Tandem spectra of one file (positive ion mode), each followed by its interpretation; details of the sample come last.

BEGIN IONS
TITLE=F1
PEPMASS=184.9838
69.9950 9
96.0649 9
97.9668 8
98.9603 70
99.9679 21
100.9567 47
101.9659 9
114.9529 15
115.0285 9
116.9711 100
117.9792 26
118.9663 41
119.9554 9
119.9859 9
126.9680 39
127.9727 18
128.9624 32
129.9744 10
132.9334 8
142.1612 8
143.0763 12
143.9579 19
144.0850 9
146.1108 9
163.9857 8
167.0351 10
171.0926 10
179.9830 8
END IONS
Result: Reads as inorganic or metal-containing ion. Elutes at 16.2 min.

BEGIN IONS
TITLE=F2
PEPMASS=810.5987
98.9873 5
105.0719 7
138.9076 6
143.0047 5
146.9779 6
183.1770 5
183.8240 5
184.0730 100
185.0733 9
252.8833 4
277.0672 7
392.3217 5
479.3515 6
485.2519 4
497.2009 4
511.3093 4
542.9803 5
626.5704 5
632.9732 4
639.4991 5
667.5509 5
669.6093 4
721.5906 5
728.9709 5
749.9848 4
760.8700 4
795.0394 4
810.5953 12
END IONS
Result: Likely the lipid PC 38:4 (C46H84NO8P, [M+H]+). Elutes at 14.2 min.
Peak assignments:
810.5953 precursor
626.5704 C38H76NO5+
184.0730 C5H15NO4P+

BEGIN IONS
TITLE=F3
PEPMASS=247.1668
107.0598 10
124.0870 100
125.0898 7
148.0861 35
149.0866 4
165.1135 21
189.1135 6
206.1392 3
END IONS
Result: Best ion formula, uncertain: C12H19N6+. Elutes at 16.3 min.
Peak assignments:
189.1135 C10H13N4+ (loss of C2H6N2)
165.1135 C8H13N4+ (loss of C4H6N2)
148.0861 C8H10N3+ (loss of C4H9N3)
124.0870 C6H10N3+
107.0598 C6H7N2+

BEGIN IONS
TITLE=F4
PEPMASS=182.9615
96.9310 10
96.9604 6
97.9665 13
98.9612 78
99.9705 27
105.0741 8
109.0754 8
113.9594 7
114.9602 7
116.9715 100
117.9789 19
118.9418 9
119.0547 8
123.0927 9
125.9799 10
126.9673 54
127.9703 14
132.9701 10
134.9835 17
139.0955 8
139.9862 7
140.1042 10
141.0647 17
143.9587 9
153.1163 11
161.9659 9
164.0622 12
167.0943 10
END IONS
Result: Reads as inorganic or metal-containing ion. Elutes at 16.2 min.

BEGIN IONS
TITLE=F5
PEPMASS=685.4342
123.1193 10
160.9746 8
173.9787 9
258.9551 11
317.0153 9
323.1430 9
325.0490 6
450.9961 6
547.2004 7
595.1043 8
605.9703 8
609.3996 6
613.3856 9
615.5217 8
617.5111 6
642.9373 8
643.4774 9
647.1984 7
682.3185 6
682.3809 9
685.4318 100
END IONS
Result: Best ion formula, uncertain: C42H63NaO4P+. Another ion of the same compound would help confirm this. Elutes at 14.8 min.

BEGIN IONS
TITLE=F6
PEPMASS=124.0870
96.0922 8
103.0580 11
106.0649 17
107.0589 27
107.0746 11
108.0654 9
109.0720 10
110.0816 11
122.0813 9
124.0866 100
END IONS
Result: Likely formula C6H9N3 ([M+H]+, ion C6H10N3+). Elutes at 16.3 min.

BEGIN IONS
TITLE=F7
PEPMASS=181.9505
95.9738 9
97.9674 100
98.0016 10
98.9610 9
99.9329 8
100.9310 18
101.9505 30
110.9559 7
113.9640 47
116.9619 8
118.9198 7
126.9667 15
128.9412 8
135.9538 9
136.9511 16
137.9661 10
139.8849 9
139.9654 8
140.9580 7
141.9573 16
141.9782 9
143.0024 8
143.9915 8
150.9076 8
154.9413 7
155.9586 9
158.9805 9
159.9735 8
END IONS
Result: Reads as inorganic or metal-containing ion. A better scan would help confirm this. Elutes at 16.6 min.

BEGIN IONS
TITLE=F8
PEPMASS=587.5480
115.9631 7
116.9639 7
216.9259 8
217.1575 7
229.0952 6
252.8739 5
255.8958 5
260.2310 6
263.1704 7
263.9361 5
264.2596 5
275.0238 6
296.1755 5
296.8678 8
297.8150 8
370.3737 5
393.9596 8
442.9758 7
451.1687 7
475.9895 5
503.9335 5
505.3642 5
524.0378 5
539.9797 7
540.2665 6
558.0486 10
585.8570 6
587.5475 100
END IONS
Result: Best ion formula, uncertain: C36H72N2NaO2+. Another ion of the same compound would help confirm this. Elutes at 14.5 min.

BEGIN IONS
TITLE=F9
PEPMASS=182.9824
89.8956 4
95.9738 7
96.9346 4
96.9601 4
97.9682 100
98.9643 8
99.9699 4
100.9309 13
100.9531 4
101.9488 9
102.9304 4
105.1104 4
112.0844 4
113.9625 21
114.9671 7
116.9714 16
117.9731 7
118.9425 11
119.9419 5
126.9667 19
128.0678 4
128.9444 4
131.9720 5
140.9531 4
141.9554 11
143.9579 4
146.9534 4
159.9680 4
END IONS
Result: Reads as inorganic or metal-containing ion. Elutes at 17.0 min.

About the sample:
Sample origin: Mus musculus
Mass spectrometer: maXis
Preparation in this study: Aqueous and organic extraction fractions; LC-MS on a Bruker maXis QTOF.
Extract: aqueous
Data set: Mouse dataset
Keywords: Mouse
